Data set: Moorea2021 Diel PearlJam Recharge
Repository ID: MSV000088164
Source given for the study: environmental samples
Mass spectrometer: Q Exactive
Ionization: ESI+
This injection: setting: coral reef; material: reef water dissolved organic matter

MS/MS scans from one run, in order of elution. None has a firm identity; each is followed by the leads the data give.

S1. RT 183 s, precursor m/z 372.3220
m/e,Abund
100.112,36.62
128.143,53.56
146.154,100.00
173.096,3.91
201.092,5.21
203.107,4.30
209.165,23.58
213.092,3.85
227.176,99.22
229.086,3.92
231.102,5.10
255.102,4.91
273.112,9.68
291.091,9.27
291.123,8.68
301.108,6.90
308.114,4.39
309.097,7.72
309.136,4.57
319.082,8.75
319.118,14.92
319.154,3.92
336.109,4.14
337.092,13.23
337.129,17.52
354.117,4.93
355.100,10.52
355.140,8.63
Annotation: Fragments with one fitting formula: 146.154 C8H20NO+, 128.143 C8H18N+, 100.112 C6H14N+. Candidate ion formulas, none certain: C20H42N3O3+, score 0.21. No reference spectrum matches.

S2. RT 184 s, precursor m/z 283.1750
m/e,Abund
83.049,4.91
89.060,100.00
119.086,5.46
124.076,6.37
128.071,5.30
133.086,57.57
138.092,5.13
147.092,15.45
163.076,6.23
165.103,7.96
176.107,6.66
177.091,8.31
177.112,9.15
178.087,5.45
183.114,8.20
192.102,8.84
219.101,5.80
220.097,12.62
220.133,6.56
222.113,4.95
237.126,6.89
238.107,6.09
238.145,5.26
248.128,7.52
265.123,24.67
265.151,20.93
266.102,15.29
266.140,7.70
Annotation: Fragments with one fitting formula: 165.103 C9H13N2O+, 147.092 C9H11N2+, 138.092 C8H12NO+, 133.086 C6H13O3+, 128.071 C6H10NO2+, 124.076 C7H10NO+, 119.086 C9H11+, 89.060 C4H9O2+. Formula: undetermined. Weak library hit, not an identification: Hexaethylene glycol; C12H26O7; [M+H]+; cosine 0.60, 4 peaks.

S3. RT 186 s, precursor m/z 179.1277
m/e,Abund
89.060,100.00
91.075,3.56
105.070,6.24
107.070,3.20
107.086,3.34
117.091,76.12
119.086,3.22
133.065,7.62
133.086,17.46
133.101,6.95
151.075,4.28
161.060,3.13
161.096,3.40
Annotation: Tentatively 2-[2-(2-Ethoxyethoxy)ethoxy]ethanol, CCOCCOCCOCCO or a related isomer (C8H18O4, [M+H]+). Likely class: Organooxygen compounds. Confidence 0.56.
Chance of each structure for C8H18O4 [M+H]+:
0.27 2-[2-(2-Ethoxyethoxy)ethoxy]ethanol, CCOCCOCCOCCO
0.73 none of these
Peaks:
133.086 C6H13O3+
117.091 C6H13O2+
89.060 C4H9O2+

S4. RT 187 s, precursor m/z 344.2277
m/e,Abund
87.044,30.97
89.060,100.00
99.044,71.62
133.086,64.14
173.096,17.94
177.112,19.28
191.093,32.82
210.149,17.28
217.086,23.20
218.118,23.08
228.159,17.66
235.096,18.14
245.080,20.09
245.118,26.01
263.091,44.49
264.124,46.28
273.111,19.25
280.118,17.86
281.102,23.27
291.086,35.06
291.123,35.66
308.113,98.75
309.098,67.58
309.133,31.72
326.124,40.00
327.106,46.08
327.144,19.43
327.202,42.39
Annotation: Best ion formula, uncertain: C14H34NO8+. This scan alone may not settle the call. Some main peaks are unassigned, so the spectrum may be mixed.

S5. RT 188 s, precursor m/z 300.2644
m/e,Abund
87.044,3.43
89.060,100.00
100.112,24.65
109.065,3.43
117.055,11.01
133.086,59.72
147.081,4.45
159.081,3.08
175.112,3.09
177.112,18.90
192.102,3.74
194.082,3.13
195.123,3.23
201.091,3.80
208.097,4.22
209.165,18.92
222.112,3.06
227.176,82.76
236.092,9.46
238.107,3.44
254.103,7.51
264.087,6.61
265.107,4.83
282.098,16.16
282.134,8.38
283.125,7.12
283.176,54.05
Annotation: Fragments with one fitting formula: 100.112 C6H14N+, 89.060 C4H9O2+. Formula: undetermined. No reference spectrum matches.

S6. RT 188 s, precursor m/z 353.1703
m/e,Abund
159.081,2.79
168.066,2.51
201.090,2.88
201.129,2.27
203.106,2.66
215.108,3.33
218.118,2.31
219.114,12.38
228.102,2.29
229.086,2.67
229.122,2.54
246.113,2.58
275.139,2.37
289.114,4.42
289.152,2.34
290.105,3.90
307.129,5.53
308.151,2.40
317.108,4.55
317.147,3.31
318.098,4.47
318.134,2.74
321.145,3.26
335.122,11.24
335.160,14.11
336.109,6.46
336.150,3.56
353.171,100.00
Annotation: Best ion formula, uncertain: C17H25N2O6+. This scan alone may not settle the call. Confidence 0.80.
Peaks:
353.171 C17H25N2O6+ (precursor)
335.160 C17H23N2O5+
321.145 C16H21N2O5+
318.134 C17H20NO5+
307.129 C15H19N2O5+
275.139 C15H19N2O3+
246.113 C14H16NO3+
229.122 C15H17O2+
229.086 C14H13O3+
228.102 C14H14NO2+
219.114 C12H15N2O2+
218.118 C13H16NO2+
215.108 C14H15O2+
203.106 C13H15O2+
201.129 C14H17O+
201.090 C13H13O2+
168.066 C8H10NO3+
159.081 C11H11O+

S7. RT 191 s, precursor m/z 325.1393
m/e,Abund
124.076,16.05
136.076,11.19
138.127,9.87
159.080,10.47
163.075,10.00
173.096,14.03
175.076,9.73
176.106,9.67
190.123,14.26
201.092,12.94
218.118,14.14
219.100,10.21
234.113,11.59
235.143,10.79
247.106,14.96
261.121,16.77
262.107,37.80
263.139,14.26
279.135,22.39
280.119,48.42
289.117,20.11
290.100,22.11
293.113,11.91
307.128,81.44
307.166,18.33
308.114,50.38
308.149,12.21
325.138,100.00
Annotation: Composition C15H21N2O6+; not identified further. Confidence 1.00.
Peaks:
325.138 C15H21N2O6+ (precursor)
308.114 C15H18NO6+
293.113 C14H17N2O5+
280.119 C14H18NO5+
279.135 C14H19N2O4+
263.139 C14H19N2O3+
262.107 C14H16NO4+
234.113 C13H16NO3+
218.118 C13H16NO2+
201.092 C13H13O2+
190.123 C12H16NO+
175.076 C11H11O2+
173.096 C12H13O+
163.075 C10H11O2+
159.080 C11H11O+
138.127 C9H16N+
136.076 C8H10NO+
124.076 C7H10NO+

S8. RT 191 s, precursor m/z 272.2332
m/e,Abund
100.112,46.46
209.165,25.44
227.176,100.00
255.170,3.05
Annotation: Best ion formula, uncertain: C14H30N3O2+. This scan alone may not settle the call. Confidence 0.73.
Peaks:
227.176 C12H23N2O2+
209.165 C12H21N2O+
100.112 C6H14N+

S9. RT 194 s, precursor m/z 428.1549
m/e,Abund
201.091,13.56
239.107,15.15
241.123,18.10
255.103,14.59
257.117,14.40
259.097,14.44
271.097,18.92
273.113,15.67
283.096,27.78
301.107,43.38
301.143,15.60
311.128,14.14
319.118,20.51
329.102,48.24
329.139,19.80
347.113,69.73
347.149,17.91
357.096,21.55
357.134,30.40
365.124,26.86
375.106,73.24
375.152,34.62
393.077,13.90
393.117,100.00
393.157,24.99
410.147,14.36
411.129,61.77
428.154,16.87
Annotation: Composition C19H26NO10+; not identified further. Confidence 0.99.
Peaks:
428.154 C19H26NO10+ (precursor)
411.129 C19H23O10+
375.152 C16H25NO9+•
365.124 C18H21O8+
357.096 C19H17O7+
347.113 C18H19O7+
329.102 C18H17O6+
319.118 C17H19O6+
301.143 C18H21O4+
301.107 C17H17O5+
283.096 C17H15O4+
273.113 C16H17O4+
271.097 C16H15O4+
259.097 C15H15O4+
257.117 C16H17O3+
241.123 C16H17O2+
239.107 C16H15O2+
201.091 C13H13O2+

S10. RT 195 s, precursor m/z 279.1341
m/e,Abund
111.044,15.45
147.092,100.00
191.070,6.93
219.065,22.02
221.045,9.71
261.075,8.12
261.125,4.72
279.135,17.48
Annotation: [M+H]+ of C14H18N2O4; best candidate, uncertain: alpha-ribazole, Cc1cc2ncn(C3OC(CO)C(O)C3O)c2cc1C. Confidence 0.68.
Chance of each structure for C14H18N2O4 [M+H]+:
0.68 alpha-ribazole, Cc1cc2ncn(C3OC(CO)C(O)C3O)c2cc1C
0.32 none of these
Peaks:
279.135 C14H19N2O4+ (precursor)
219.065 C12H11O4+
191.070 C11H11O3+
147.092 C9H11N2+
111.044 C6H7O2+

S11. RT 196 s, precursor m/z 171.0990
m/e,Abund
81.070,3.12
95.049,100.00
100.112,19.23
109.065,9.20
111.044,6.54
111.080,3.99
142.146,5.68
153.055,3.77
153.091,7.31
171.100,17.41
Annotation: Composition C7H16NaO3+; not identified further. Another ion of the same compound would help confirm this.

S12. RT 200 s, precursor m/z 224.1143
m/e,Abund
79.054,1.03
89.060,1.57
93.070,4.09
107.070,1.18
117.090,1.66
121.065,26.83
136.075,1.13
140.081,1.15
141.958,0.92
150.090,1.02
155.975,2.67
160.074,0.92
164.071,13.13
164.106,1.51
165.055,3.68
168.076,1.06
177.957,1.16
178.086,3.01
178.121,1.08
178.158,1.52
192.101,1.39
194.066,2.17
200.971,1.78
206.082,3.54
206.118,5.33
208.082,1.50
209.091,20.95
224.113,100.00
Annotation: Fragments with one fitting formula: 93.070 C7H9+, 89.060 C4H9O2+. Formula: undetermined. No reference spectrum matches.

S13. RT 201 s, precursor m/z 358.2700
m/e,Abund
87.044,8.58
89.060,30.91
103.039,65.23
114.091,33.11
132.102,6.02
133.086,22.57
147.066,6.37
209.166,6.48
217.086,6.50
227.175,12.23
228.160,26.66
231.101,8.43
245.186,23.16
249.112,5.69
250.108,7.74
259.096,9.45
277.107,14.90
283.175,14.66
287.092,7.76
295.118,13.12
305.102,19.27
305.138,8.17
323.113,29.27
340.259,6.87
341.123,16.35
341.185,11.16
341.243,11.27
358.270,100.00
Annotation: [M+H]+ of C18H35N3O4; best candidate, uncertain: 6-[6-(6-aminohexanoylamino)hexanoylamino]hexanoic acid, NCCCCCC(=O)NCCCCCC(=O)NCCCCCC(=O)O. Confidence 0.66.
Chance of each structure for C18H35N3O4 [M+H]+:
0.66 6-[6-(6-aminohexanoylamino)hexanoylamino]hexanoic acid, NCCCCCC(=O)NCCCCCC(=O)NCCCCCC(=O)O
0.34 none of these
Peaks:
358.270 C18H36N3O4+ (precursor)
341.243 C18H33N2O4+
340.259 C18H34N3O3+
245.186 C12H25N2O3+
228.160 C12H22NO3+
227.175 C12H23N2O2+
209.166 C12H21N2O+
147.066 C6H11O4+
132.102 C6H14NO2+
114.091 C6H12NO+
103.039 C4H7O3+
87.044 C4H7O2+

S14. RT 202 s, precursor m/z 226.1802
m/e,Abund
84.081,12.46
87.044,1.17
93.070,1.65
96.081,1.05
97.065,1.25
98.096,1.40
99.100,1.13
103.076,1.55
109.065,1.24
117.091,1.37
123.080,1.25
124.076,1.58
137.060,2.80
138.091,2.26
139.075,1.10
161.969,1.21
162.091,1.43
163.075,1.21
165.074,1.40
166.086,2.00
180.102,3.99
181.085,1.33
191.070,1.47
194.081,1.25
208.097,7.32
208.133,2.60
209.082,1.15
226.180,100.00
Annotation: C13H24NO2+; most likely C13H23NO2 as [M+H]+. No structure assigned.

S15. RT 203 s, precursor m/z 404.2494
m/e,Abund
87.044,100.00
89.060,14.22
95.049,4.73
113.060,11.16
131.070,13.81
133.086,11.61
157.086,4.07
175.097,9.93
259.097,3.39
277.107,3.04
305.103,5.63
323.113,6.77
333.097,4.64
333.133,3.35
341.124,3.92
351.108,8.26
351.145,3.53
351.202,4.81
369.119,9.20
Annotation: Best ion formula, uncertain: C16H38NO10+. Another ion of the same compound would help confirm this. Confidence 0.69.
Peaks:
351.202 C16H31O8+
175.097 C8H15O4+
157.086 C8H13O3+
133.086 C6H13O3+
131.070 C6H11O3+
113.060 C6H9O2+
95.049 C6H7O+
89.060 C4H9O2+
87.044 C4H7O2+
